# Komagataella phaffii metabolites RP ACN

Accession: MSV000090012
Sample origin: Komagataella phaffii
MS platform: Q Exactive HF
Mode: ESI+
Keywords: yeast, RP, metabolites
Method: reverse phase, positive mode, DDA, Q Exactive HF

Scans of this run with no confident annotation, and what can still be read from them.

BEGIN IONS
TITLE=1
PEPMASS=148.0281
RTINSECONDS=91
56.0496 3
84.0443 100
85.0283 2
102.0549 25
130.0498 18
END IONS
Low-mass fragments fit 102.0549 C4H8NO2+, 84.0443 C4H6NO+. Possible markers: 84.0443 (glutamate or glutamine fragment).

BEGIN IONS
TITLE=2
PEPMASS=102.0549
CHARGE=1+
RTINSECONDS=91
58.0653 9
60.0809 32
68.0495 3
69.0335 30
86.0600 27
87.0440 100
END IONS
Ion formula probably C4H8NO2+. Possibly formed in the source.

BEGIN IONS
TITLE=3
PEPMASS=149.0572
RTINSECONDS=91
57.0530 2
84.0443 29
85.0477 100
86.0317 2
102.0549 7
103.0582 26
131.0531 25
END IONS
Low-mass fragments fit 102.0549 C4H8NO2+, 84.0443 C4H6NO+. Possible markers: 84.0443 (glutamate or glutamine fragment).

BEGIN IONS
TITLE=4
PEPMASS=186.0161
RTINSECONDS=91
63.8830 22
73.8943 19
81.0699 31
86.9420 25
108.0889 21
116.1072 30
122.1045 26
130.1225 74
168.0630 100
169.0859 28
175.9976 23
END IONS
Composition C5H9KNO4+; not identified further. This ion alone may not settle the call.

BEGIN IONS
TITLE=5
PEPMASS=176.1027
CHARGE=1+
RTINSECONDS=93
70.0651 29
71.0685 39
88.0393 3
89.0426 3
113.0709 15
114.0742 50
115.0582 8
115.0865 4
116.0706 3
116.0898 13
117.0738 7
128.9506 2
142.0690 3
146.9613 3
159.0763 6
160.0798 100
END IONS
Ion C6H14N3O3+, likely [M+H]+ of C6H13N3O3; structure open. Much of the strong signal is not assigned to this ion.

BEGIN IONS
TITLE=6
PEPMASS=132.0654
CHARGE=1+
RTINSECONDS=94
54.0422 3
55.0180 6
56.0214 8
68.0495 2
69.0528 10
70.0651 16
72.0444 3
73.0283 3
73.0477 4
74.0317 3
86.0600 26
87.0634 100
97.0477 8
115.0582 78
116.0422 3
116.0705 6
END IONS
Ion C5H10NO3+, likely [M+H]+ of C5H9NO3; structure open. Much of the strong signal is not assigned to this ion.

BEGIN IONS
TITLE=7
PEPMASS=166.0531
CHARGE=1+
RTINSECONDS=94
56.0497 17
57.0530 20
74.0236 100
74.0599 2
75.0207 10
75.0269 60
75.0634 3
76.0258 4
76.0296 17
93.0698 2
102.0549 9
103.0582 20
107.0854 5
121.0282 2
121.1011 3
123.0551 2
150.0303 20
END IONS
Tentatively Methionine sulfoxide, C[S+]([O-])CCC(N)C(=O)O (C5H11NO3S, [M+H]+). Class: Carboxylic acids and derivatives.
Structure candidates for C5H11NO3S [M+H]+, most likely first: Methionine sulfoxide, C[S+]([O-])CCC(N)C(=O)O, p=0.70; other, p=0.30
Peak assignments: m/z 56.0497 C3H6N+; m/z 74.0236 C2H4NO2+ (loss of C3H8OS); m/z 75.0269 C3H7S+ (loss of C2H5NO3); m/z 102.0549 C4H8NO2+ (loss of CH4OS)

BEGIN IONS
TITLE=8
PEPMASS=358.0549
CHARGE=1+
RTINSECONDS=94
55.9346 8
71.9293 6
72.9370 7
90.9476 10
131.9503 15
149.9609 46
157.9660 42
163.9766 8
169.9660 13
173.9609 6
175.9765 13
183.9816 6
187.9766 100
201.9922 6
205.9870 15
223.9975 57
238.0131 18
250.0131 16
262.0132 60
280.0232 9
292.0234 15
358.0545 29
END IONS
Likely inorganic or metal-containing ion.

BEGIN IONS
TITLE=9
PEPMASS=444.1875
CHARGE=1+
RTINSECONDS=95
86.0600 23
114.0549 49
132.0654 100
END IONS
Low-mass fragments fit 132.0654 C5H10NO3+, 114.0549 C5H8NO2+, 86.0600 C4H8NO+.

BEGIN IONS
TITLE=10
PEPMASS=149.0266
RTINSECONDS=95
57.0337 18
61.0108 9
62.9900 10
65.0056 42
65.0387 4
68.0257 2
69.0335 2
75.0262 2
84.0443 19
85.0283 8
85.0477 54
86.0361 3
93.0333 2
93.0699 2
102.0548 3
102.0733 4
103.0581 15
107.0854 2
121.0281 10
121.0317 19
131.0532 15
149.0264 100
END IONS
Composition C5H9O3S+; not identified further.

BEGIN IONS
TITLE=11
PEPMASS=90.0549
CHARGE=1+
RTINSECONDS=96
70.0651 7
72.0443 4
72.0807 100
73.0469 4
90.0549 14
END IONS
Composition C3H8NO2+; not identified further.

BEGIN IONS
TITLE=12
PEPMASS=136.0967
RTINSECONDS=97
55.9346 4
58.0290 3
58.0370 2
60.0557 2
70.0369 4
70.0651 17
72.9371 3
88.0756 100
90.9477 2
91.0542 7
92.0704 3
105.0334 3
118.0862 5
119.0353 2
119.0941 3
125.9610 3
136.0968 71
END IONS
Ion C5H14NO3+, likely [M+H]+ of C5H13NO3; structure open.
Peak assignments: m/z 70.0651 C4H8N+ (loss of CH6O3); m/z 88.0756 C4H10NO+ (loss of CH4O2); m/z 118.0862 C5H12NO2+ (loss of H2O); m/z 136.0968 precursor

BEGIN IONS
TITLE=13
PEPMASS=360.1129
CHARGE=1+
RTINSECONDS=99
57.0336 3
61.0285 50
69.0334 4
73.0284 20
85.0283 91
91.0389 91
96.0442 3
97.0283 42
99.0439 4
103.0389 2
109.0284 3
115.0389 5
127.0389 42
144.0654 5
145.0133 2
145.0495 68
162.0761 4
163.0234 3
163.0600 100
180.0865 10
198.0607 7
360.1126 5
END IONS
Ion C11H22NO12+, likely [M+NH4]+ of C11H18O12; structure open.
Peak assignments: m/z 61.0285 C2H5O2+; m/z 73.0284 C3H5O2+; m/z 85.0283 C4H5O2+; m/z 91.0389 C3H7O3+; m/z 97.0283 C5H5O2+; m/z 99.0439 C5H7O2+; m/z 115.0389 C5H7O3+; m/z 127.0389 C6H7O3+; m/z 145.0495 C6H9O4+; m/z 162.0761 C6H12NO4+; m/z 163.0600 C6H11O5+; m/z 180.0865 C6H14NO5+; m/z 198.0607 C5H12NO7+; m/z 360.1126 precursor

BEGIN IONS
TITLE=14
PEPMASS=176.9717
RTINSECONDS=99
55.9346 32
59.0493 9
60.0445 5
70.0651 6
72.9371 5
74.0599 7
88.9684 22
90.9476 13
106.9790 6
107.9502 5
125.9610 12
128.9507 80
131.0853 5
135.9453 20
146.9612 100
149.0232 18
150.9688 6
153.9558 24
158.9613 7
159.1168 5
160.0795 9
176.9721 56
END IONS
Likely inorganic or metal-containing ion.

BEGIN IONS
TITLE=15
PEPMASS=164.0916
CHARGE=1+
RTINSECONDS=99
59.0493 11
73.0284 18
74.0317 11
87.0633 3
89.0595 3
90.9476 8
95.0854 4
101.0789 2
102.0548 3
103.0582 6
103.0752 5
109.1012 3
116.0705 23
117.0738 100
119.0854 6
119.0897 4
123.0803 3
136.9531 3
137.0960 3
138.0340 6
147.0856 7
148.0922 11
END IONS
Ion C6H14NO4+, likely [M+H]+ of C6H13NO4; structure open. Much of the strong signal is not assigned to this ion.

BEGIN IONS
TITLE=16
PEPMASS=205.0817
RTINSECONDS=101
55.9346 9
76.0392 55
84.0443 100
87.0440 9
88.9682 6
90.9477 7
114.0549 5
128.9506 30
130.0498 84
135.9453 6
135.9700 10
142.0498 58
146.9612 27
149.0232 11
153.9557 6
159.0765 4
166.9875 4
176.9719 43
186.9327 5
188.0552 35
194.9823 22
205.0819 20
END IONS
Likely Glutamylglycine, NC(CCC(=O)NCC(=O)O)C(=O)O (C7H12N2O5, [M+H]+). Class: Carboxylic acids and derivatives.
Structure candidates for C7H12N2O5 [M+H]+, most likely first: Glutamylglycine, NC(CCC(=O)NCC(=O)O)C(=O)O, p=0.70; other, p=0.30
Peak assignments: m/z 76.0392 C2H6NO2+; m/z 84.0443 C4H6NO+; m/z 87.0440 C4H7O2+; m/z 114.0549 C5H8NO2+ (loss of C2H5NO3); m/z 130.0498 C5H8NO3+ (loss of C2H5NO2); m/z 142.0498 C6H8NO3+ (loss of CH5NO2); m/z 159.0765 C6H11N2O3+ (loss of CH2O2); m/z 188.0552 C7H10NO5+ (loss of NH3); m/z 205.0819 precursor

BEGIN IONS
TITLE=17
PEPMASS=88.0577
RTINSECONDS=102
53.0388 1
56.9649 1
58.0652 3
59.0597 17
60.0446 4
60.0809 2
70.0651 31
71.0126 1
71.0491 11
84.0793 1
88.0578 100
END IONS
Not annotated.

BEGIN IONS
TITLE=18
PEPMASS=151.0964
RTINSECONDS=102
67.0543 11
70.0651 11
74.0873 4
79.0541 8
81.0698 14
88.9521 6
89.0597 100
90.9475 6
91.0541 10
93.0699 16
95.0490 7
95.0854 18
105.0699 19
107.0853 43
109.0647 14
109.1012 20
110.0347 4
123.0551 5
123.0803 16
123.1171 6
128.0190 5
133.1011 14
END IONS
Low-mass fragments fit 89.0597 C4H9O2+, 70.0651 C4H8N+. Possible markers: 89.0597 (polyethylene glycol unit).

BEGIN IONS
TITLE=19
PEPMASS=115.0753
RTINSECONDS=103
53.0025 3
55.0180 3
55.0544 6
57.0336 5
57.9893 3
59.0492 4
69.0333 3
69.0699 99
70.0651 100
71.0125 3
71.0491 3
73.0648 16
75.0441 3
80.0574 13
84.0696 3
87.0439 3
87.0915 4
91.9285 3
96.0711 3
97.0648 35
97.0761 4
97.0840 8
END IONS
Neutral losses: H2O to 97.0648, C2H2O to 73.0648, CH2O2 to 69.0699. Low-mass fragments fit 97.0648 C6H9O+, 73.0648 C4H9O+, 70.0651 C4H8N+, 69.0699 C5H9+, 55.0544 C4H7+. Possible markers: 70.0651 (proline immonium).

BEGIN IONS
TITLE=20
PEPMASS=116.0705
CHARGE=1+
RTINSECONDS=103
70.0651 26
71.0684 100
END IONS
Composition C5H10NO2+; not identified further. Possibly formed in the source. Much of the strong signal is not assigned to this ion.

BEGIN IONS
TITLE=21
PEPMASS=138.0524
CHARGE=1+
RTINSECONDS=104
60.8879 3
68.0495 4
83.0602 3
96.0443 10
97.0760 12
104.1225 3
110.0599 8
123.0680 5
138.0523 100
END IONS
Composition C5H9NNaO2+; not identified further. This ion alone may not settle the call.

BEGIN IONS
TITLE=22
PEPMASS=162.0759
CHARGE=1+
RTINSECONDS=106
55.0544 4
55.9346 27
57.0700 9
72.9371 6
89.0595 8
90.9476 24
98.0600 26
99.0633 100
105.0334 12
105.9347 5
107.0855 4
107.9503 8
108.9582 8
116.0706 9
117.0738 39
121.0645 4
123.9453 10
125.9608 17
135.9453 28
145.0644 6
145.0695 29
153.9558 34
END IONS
Ion C6H12NO4+, likely [M+H]+ of C6H11NO4; structure open. Much of the strong signal is not assigned to this ion.
